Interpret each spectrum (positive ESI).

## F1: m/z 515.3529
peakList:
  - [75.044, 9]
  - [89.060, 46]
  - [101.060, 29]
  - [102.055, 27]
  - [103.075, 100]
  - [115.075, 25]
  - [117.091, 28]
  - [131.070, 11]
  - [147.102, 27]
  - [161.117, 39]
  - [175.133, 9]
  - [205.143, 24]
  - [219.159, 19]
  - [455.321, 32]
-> Fragments with one fitting formula: 161.117 C8H17O3+, 147.102 C7H15O3+, 131.070 C6H11O3+, 117.091 C6H13O2+, 115.075 C6H11O2+, 103.075 C5H11O2+, 102.055 C4H8NO2+, 101.060 C5H9O2+, 89.060 C4H9O2+, 75.044 C3H7O2+. Observed at 401 s.

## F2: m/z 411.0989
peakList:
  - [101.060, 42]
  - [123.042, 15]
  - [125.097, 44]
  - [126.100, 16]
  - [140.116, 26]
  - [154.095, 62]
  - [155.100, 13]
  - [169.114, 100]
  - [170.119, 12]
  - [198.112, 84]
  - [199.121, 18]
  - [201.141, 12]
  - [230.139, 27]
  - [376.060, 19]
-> Fragments with one fitting formula: 101.060 C5H9O2+. Observed at 444 s.

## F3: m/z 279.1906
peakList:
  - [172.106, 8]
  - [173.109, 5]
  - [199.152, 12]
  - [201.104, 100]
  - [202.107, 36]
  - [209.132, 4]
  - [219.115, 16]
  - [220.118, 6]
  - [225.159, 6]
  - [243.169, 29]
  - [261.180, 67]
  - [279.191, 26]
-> Precursor loses H2O to 261.180, 2 H2O to 243.169. Observed at 408 s.

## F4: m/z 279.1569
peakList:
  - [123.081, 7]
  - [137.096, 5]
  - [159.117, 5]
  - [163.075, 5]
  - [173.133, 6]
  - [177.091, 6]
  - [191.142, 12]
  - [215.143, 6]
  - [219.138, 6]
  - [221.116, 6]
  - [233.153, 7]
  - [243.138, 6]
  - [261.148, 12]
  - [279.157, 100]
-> Tentative composition C14H24NaO4+. This spectrum alone may not be enough to confirm it. Observed at 423 s.
Assigned peaks: 123.081 = C8H11O+; 137.096 = C9H13O+; 159.117 = C12H15+; 173.133 = C13H17+; 177.091 = C11H13O2+; 191.142 = C11H20NaO+ (loss of C3H4O3); 219.138 = C14H19O2+ (loss of H5NaO2); 279.157 = C14H24NaO4+ precursor

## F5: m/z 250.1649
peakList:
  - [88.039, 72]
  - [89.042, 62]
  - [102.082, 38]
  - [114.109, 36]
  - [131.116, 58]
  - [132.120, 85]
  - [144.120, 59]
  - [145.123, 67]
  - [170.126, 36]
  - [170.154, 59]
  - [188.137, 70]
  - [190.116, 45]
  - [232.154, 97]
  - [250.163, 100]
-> Tentative composition C11H24NO5+. Observed at 371 s.

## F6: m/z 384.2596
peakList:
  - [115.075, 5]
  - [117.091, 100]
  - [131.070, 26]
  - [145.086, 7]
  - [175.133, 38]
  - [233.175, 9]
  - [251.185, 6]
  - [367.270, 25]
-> C17H38NO8+; most likely C17H34O8 as [M+NH4]+. No structure assigned. This scan alone may not settle the call. Observed at 372 s.
Assigned peaks: 115.075 = C6H11O2+; 117.091 = C6H13O2+; 131.070 = C6H11O3+; 145.086 = C7H13O3+; 175.133 = C9H19O3+; 233.175 = C12H25O4+; 251.185 = C12H27O5+

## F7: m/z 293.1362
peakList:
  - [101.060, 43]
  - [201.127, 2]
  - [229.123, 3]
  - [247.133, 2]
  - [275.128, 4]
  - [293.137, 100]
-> Tentative composition C14H22NaO5+. Observed at 373 s.
Assigned peaks: 101.060 = C5H9O2+; 201.127 = C14H17O+ (loss of H5NaO4); 293.137 = C14H22NaO5+ precursor

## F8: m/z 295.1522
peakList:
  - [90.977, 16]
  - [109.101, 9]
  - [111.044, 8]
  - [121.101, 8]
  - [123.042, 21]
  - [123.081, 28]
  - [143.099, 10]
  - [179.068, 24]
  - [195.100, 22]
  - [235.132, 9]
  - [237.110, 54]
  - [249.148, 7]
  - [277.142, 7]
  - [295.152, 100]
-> Tentative composition C14H24NaO5+. This scan alone may not settle the call. Observed at 458 s.
Assigned peaks: 109.101 = C8H13+; 111.044 = C6H7O2+; 121.101 = C9H13+; 123.042 = C5H8NaO2+; 123.081 = C8H11O+; 179.068 = C8H12NaO3+; 195.100 = C9H16NaO3+; 235.132 = C14H19O3+ (loss of H5NaO2); 237.110 = C11H18NaO4+ (loss of C3H6O); 295.152 = C14H24NaO5+ precursor

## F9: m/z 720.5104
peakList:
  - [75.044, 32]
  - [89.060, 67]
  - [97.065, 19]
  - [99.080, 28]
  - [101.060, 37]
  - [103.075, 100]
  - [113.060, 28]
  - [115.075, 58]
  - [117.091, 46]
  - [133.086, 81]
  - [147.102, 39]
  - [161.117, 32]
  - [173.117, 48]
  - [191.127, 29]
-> Tentative composition C34H74NO14+. Observed at 466 s.
Assigned peaks: 75.044 = C3H7O2+; 89.060 = C4H9O2+; 97.065 = C6H9O+; 99.080 = C6H11O+; 101.060 = C5H9O2+; 103.075 = C5H11O2+; 113.060 = C6H9O2+; 115.075 = C6H11O2+; 117.091 = C6H13O2+; 133.086 = C6H13O3+; 147.102 = C7H15O3+; 161.117 = C8H17O3+; 173.117 = C9H17O3+; 191.127 = C9H19O4+

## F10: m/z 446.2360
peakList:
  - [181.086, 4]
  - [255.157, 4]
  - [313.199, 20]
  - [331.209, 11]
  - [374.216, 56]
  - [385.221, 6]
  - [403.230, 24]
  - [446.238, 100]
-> Precursor loses HNCO to 403.230. Tentative formulas, best first: C19H37NNaO9+, score 0.22. Observed at 402 s.

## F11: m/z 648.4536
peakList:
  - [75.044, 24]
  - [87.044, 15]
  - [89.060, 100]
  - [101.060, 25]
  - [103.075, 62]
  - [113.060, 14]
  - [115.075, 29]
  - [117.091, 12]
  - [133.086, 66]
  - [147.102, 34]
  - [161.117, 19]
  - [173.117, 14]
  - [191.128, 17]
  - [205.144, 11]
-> C30H66NO13+; most likely C30H62O13 as [M+NH4]+. No structure assigned. Likely class: Organooxygen compounds. Observed at 406 s.
Assigned peaks: 75.044 = C3H7O2+; 87.044 = C4H7O2+; 89.060 = C4H9O2+; 101.060 = C5H9O2+; 103.075 = C5H11O2+; 113.060 = C6H9O2+; 115.075 = C6H11O2+; 117.091 = C6H13O2+; 133.086 = C6H13O3+; 147.102 = C7H15O3+; 161.117 = C8H17O3+; 173.117 = C9H17O3+; 191.128 = C9H19O4+; 205.144 = C10H21O4+

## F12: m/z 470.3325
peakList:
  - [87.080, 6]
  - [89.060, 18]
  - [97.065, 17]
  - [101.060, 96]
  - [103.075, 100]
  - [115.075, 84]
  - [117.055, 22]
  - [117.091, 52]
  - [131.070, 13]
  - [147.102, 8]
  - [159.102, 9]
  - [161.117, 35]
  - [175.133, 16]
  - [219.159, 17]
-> Tentative formulas, best first: C22H48NO9+, score 0.63. If right, neutral C22H44O9, [M+NH4]+. Under C22H48NO9+: main product ions: 219.159 C11H23O4+, 175.133 C9H19O3+, 161.117 C8H17O3+, 159.102 C8H15O3+, 147.102 C7H15O3+, 131.070 C6H11O3+, 117.091 C6H13O2+, 117.055 C5H9O3+, 115.075 C6H11O2+, 103.075 C5H11O2+, 101.060 C5H9O2+, 97.065 C6H9O+, 89.060 C4H9O2+, 87.080 C5H11O+. Observed at 395 s.

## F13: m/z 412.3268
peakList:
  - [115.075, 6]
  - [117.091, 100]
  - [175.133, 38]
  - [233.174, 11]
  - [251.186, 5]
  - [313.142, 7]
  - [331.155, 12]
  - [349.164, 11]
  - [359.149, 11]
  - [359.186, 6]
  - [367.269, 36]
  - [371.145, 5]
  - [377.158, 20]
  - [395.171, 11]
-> C20H46NO7+; most likely C20H42O7 as [M+NH4]+. No structure assigned. Observed at 376 s.
Structure candidates for C20H42O7 [M+NH4]+, most likely first: CCOCC(C)OCC(C)OCC(C)OCC(C)OCC(C)OCC(C)O: 0.07; CCOC(C)COC(C)COC(C)COC(C)COC(C)COC(C)CO: 0.05; none of these: 0.88
Assigned peaks: 115.075 = C6H11O2+; 117.091 = C6H13O2+; 175.133 = C9H19O3+; 251.186 = C12H27O5+; 367.269 = C18H39O7+ (loss of C2H7N)

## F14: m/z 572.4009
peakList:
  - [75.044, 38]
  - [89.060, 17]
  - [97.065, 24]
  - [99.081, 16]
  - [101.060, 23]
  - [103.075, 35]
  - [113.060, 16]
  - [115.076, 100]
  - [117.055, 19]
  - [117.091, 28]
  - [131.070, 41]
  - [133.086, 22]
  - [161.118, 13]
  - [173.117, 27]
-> Tentative composition C27H58NO11+. Observed at 440 s.
Assigned peaks: 75.044 = C3H7O2+; 89.060 = C4H9O2+; 97.065 = C6H9O+; 99.081 = C6H11O+; 101.060 = C5H9O2+; 103.075 = C5H11O2+; 113.060 = C6H9O2+; 115.076 = C6H11O2+; 117.055 = C5H9O3+; 117.091 = C6H13O2+; 131.070 = C6H11O3+; 133.086 = C6H13O3+; 161.118 = C8H17O3+; 173.117 = C9H17O3+

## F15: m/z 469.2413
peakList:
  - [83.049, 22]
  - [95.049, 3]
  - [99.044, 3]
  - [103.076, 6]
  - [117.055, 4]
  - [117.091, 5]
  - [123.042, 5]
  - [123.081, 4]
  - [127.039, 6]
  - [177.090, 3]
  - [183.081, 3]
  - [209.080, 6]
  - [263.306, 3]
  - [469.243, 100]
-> [M+Na]+ of C22H38O9; best candidate, uncertain: OCCOCCOCCOCCOCCOCCOCCOCCOc1ccccc1. Likely class: Phenol ethers. Another ion of the same compound would help confirm this. Observed at 414 s.
Assigned peaks: 83.049 = C5H7O+; 95.049 = C6H7O+; 99.044 = C5H7O2+; 103.076 = C5H11O2+; 117.055 = C5H9O3+; 117.091 = C6H13O2+; 123.042 = C5H8NaO2+; 123.081 = C8H11O+; 127.039 = C6H7O3+; 183.081 = C13H11O+; 469.243 = C22H38NaO9+ precursor

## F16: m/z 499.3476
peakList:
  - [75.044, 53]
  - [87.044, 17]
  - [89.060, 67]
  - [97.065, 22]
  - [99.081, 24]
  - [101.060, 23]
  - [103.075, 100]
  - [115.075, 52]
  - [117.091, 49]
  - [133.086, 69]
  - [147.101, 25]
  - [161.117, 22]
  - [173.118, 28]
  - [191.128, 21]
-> C24H51O10+; most likely C24H50O10 as [M+H]+. No structure assigned. Likely class: Organooxygen compounds. Observed at 390 s.
Assigned peaks: 75.044 = C3H7O2+; 87.044 = C4H7O2+; 89.060 = C4H9O2+; 97.065 = C6H9O+; 99.081 = C6H11O+; 101.060 = C5H9O2+; 103.075 = C5H11O2+; 115.075 = C6H11O2+; 117.091 = C6H13O2+; 133.086 = C6H13O3+; 147.101 = C7H15O3+; 161.117 = C8H17O3+; 173.118 = C9H17O3+; 191.128 = C9H19O4+

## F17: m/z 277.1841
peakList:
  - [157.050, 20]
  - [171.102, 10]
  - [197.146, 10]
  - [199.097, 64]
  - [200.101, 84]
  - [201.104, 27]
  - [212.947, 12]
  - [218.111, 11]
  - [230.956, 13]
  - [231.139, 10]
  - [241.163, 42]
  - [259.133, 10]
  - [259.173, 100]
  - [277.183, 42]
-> Precursor loses H2O to 259.173, 2 H2O to 241.163, C3H9N to 218.111. Observed at 408 s.

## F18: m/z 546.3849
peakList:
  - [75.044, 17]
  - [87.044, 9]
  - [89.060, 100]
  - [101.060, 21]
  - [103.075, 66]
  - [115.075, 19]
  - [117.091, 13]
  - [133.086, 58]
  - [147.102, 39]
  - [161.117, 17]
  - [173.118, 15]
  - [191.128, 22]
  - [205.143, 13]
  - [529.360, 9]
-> Tentative composition C25H56NO11+. Observed at 369 s.
Structure candidates for C25H52O11 [M+NH4]+, most likely first: CCCCOCCOCCOCCOCCOCCOCCOCCOCCOCCOCCOC: 0.24; none of these: 0.76
Assigned peaks: 75.044 = C3H7O2+; 87.044 = C4H7O2+; 89.060 = C4H9O2+; 101.060 = C5H9O2+; 103.075 = C5H11O2+; 115.075 = C6H11O2+; 117.091 = C6H13O2+; 133.086 = C6H13O3+; 147.102 = C7H15O3+; 161.117 = C8H17O3+; 173.118 = C9H17O3+; 191.128 = C9H19O4+; 205.143 = C10H21O4+; 529.360 = C25H53O11+ (loss of NH3)

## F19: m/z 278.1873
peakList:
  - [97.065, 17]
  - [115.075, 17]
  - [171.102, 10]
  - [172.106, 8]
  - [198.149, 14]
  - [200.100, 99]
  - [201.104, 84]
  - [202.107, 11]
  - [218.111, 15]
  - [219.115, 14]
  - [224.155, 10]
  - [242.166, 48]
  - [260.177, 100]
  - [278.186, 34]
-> Precursor loses H2O to 260.177, 2 H2O to 242.166, C3H9N to 219.115. Fragments with one fitting formula: 115.075 C6H11O2+, 97.065 C6H9O+. Observed at 408 s.

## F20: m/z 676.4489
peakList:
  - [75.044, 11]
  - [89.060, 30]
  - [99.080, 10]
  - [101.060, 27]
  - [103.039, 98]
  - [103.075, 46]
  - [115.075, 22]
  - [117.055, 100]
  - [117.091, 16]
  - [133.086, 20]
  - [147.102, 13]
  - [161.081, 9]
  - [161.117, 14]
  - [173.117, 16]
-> Fragments with one fitting formula: 173.117 C9H17O3+, 161.117 C8H17O3+, 161.081 C7H13O4+, 147.102 C7H15O3+, 133.086 C6H13O3+, 117.091 C6H13O2+, 117.055 C5H9O3+, 115.075 C6H11O2+, 103.075 C5H11O2+, 103.039 C4H7O3+, 101.060 C5H9O2+, 99.080 C6H11O+, 89.060 C4H9O2+, 75.044 C3H7O2+. Observed at 449 s.

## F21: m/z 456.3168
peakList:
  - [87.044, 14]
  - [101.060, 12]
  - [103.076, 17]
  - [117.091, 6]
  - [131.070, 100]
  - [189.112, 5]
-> C21H46NO9+; most likely C21H42O9 as [M+NH4]+. No structure assigned. Observed at 438 s.
Assigned peaks: 87.044 = C4H7O2+; 101.060 = C5H9O2+; 103.076 = C5H11O2+; 117.091 = C6H13O2+; 131.070 = C6H11O3+; 189.112 = C9H17O4+

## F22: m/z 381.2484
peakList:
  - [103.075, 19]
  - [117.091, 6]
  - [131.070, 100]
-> C18H37O8+; most likely C18H36O8 as [M+H]+. No structure assigned. Observed at 385 s.
Structure candidates for C18H36O8 [M+H]+, most likely first: CC(O)COC(C)COC(C)COC(C)COC(C)COC(C)C(=O)O (in silico): 0.08; CC(O)COC(C)COC(C)COC(C)C(=O)OC(C)COC(C)CO: 0.04; none of these: 0.88
Assigned peaks: 103.075 = C5H11O2+; 117.091 = C6H13O2+; 131.070 = C6H11O3+

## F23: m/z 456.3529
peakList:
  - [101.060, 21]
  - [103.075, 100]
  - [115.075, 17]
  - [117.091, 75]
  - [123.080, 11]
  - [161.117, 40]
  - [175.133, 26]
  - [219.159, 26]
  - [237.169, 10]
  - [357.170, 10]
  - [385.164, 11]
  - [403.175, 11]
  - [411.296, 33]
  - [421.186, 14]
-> Precursor loses C2H7N to 411.296. Fragments with one fitting formula: 161.117 C8H17O3+, 123.080 C8H11O+, 117.091 C6H13O2+, 115.075 C6H11O2+, 103.075 C5H11O2+, 101.060 C5H9O2+. Observed at 382 s.

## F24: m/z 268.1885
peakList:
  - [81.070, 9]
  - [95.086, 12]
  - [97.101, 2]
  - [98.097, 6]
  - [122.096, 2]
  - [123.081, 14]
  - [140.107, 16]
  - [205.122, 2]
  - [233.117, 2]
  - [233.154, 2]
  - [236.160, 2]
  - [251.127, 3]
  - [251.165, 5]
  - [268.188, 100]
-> Fragments with one fitting formula: 122.096 C8H12N+, 98.097 C6H12N+, 97.101 C7H13+. Observed at 462 s.

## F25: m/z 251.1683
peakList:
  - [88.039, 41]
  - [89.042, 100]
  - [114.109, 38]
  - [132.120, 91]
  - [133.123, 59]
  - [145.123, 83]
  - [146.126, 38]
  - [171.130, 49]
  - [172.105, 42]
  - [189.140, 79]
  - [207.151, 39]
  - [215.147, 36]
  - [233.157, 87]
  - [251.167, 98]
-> Precursor loses H2O to 233.157, 2 H2O to 215.147. Fragments with one fitting formula: 133.123 C7H17O2+. Observed at 369 s.

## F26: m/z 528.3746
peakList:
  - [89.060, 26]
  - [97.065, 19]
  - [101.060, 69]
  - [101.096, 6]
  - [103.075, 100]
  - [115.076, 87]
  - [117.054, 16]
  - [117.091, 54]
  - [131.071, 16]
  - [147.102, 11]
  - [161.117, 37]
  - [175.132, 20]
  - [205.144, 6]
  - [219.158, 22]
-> Tentative formulas, best first: C25H54NO10+, score 0.67. If right, neutral C25H50O10, [M+NH4]+. Under C25H54NO10+: fragments: 219.158 C11H23O4+, 205.144 C10H21O4+, 175.132 C9H19O3+, 161.117 C8H17O3+, 147.102 C7H15O3+, 131.071 C6H11O3+, 117.091 C6H13O2+, 117.054 C5H9O3+, 115.076 C6H11O2+, 103.075 C5H11O2+, 101.096 C6H13O+, 101.060 C5H9O2+, 97.065 C6H9O+, 89.060 C4H9O2+. Observed at 438 s.

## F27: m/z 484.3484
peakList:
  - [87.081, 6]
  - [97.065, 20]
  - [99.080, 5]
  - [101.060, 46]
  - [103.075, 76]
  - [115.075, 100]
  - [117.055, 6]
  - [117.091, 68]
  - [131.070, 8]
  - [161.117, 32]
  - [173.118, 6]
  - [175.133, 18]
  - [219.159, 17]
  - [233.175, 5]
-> C23H50NO9+; most likely C23H46O9 as [M+NH4]+. No structure assigned. Observed at 438 s.
Assigned peaks: 87.081 = C5H11O+; 97.065 = C6H9O+; 99.080 = C6H11O+; 101.060 = C5H9O2+; 103.075 = C5H11O2+; 115.075 = C6H11O2+; 117.055 = C5H9O3+; 117.091 = C6H13O2+; 131.070 = C6H11O3+; 161.117 = C8H17O3+; 173.118 = C9H17O3+; 175.133 = C9H19O3+; 219.159 = C11H23O4+; 233.175 = C12H25O4+

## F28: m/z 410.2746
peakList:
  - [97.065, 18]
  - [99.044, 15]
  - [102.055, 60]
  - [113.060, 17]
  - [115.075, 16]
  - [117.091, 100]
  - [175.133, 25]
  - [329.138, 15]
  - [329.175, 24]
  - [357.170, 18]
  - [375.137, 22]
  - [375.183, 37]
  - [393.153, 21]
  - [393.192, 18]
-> Tentative composition C19H40NO8+. Observed at 394 s.
Assigned peaks: 97.065 = C6H9O+; 99.044 = C5H7O2+; 102.055 = C4H8NO2+; 113.060 = C6H9O2+; 115.075 = C6H11O2+; 117.091 = C6H13O2+; 175.133 = C9H19O3+

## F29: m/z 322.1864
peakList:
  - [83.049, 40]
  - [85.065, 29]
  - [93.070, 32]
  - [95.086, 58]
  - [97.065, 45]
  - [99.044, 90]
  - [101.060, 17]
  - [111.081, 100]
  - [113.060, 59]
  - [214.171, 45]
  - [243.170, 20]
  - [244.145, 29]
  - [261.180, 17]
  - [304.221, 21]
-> Tentative composition C14H28NO7+. Observed at 443 s.
Assigned peaks: 83.049 = C5H7O+; 85.065 = C5H9O+; 93.070 = C7H9+; 95.086 = C7H11+; 97.065 = C6H9O+; 99.044 = C5H7O2+; 101.060 = C5H9O2+; 111.081 = C7H11O+; 113.060 = C6H9O2+

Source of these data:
Source given for the study: environmental samples
Instrument: Q Exactive
Setting: dark incubation experiment
Time: initial
Material: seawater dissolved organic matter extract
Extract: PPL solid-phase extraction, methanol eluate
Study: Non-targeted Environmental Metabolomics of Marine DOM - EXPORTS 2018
